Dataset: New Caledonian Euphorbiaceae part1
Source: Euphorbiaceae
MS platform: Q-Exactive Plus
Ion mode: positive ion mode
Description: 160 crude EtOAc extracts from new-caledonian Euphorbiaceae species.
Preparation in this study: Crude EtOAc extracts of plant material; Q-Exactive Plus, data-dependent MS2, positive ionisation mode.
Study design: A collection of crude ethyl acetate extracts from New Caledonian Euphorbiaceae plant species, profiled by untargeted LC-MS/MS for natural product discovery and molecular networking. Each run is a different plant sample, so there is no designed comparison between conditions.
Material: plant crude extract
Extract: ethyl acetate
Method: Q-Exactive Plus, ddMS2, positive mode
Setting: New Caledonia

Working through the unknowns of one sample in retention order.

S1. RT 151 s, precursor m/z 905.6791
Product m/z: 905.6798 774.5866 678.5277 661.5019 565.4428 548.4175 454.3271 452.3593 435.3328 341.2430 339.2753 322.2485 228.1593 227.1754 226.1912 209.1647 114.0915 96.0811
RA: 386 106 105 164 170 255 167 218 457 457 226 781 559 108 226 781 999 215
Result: Small ions: 114.0915 C6H12NO+, 96.0811 C6H10N+. No formula scored well. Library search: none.

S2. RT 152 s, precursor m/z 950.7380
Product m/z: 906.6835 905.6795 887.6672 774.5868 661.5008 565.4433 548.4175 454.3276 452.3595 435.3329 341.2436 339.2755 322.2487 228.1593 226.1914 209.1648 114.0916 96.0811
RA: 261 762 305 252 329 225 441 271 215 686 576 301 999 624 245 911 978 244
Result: Small ions: 114.0916 C6H12NO+, 96.0811 C6H10N+. No formula scored well. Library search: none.

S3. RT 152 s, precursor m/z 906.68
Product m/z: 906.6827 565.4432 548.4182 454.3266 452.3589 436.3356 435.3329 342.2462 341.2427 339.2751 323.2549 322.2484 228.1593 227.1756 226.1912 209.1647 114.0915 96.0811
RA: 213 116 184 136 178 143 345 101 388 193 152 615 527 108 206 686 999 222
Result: Small ions: 114.0915 C6H12NO+, 96.0811 C6H10N+. No formula scored well. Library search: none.

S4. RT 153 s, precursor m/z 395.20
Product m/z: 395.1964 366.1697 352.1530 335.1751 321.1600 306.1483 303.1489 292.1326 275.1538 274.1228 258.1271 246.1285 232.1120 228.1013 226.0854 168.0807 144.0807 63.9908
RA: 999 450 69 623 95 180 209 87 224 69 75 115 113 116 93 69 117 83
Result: Small ions: 144.0807 C10H10N+. No formula scored well. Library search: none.

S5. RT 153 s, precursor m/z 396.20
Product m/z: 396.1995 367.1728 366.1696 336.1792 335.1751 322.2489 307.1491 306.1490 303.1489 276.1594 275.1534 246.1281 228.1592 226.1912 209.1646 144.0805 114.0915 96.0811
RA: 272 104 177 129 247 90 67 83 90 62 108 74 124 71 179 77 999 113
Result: C23H27N2O4+; most likely C23H26N2O4 as [M+H]+. No structure assigned. The selected precursor is its M+1 isotope peak. Confidence 0.71.

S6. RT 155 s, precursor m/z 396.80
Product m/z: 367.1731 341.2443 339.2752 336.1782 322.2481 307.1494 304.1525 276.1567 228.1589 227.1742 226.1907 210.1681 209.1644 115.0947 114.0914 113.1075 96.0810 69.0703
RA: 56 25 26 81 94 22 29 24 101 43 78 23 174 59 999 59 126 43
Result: Small ions: 114.0914 C6H12NO+, 113.1075 C6H13N2+, 96.0810 C6H10N+. No formula scored well. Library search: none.

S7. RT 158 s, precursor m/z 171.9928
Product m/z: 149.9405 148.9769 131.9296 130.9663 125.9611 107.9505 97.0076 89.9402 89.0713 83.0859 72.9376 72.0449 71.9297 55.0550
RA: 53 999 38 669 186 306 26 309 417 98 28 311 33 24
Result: Likely inorganic or metal-containing ion. Confidence 0.80.

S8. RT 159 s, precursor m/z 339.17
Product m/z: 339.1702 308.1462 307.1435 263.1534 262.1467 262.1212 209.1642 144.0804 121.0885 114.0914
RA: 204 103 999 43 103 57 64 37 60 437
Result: Small ions: 114.0914 C6H12NO+. No formula scored well. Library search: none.

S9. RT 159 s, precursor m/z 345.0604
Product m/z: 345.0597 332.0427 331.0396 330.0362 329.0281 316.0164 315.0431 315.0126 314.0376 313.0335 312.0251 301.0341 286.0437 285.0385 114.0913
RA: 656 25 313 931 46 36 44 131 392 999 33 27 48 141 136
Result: Small ions: 114.0913 C6H12NO+. No formula scored well. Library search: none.

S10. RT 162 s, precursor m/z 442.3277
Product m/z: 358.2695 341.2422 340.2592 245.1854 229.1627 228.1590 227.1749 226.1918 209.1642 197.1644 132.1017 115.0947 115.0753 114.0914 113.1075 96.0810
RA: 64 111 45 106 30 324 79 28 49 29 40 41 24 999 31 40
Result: Small ions: 114.0914 C6H12NO+. No formula scored well. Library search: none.

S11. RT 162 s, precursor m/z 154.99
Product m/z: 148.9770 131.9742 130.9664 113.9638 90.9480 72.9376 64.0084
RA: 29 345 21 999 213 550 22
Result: Likely inorganic or metal-containing ion. Confidence 0.80.

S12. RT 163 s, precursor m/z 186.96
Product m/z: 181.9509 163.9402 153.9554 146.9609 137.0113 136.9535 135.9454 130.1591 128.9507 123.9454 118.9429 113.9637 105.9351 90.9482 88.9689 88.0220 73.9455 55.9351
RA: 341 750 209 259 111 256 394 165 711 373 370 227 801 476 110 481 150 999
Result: Likely inorganic or metal-containing ion. Confidence 0.80.

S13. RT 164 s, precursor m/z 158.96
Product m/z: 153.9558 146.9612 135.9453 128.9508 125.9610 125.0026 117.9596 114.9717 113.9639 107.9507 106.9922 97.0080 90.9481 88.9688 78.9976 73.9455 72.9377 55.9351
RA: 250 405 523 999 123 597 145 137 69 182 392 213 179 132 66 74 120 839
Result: Likely inorganic or metal-containing ion. Confidence 0.80.

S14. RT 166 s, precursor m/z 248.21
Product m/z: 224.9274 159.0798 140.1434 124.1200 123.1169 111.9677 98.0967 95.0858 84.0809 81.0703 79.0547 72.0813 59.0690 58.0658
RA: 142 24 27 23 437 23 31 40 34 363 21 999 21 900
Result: Small ions: 81.0703 C6H9+, 72.0813 C4H10N+, 58.0658 C3H8N+. No formula scored well. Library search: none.

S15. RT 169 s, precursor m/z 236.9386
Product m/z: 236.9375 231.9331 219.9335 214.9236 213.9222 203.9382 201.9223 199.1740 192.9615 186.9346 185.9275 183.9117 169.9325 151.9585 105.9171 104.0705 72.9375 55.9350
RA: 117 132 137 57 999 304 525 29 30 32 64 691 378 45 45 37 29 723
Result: Likely inorganic or metal-containing ion. Confidence 0.80.
